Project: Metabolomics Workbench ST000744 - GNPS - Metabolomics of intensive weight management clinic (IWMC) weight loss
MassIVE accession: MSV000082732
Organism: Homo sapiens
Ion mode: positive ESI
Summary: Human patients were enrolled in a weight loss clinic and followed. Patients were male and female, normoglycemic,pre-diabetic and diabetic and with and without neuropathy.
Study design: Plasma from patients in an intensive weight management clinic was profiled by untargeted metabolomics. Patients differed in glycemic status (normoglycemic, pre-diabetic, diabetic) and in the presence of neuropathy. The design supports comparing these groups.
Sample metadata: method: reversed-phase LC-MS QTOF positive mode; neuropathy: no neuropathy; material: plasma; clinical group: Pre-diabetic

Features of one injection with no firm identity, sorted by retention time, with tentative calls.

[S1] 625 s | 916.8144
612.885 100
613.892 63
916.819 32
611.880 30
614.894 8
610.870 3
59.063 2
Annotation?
Best ion formula, uncertain: C58H108NO6+. The selected precursor is its M+2 isotope peak.

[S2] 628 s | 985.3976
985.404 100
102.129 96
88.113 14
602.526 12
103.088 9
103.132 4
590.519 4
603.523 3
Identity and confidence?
Low-mass fragments fit 102.129 C6H16N+, 88.113 C5H14N+.

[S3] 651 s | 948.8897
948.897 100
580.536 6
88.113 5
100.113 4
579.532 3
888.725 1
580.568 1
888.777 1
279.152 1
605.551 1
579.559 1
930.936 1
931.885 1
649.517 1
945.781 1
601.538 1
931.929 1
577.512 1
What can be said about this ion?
Low-mass fragments fit 100.113 C6H14N+, 88.113 C5H14N+.

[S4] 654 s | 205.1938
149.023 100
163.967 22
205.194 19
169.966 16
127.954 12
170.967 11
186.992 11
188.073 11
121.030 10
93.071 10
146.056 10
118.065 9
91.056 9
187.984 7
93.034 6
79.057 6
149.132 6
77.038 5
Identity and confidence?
Low-mass fragments fit 149.132 C11H17+.

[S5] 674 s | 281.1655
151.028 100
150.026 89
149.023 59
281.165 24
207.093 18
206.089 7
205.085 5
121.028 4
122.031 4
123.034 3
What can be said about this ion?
Best ion formula, uncertain: C16H23O4+. The selected precursor is its M+2 isotope peak.

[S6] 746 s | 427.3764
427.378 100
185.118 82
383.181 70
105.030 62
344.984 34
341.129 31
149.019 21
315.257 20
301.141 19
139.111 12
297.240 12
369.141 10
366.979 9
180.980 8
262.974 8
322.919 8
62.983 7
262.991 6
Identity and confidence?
C26H51O4+; most likely C26H50O4 as [M+H]+. No structure assigned.
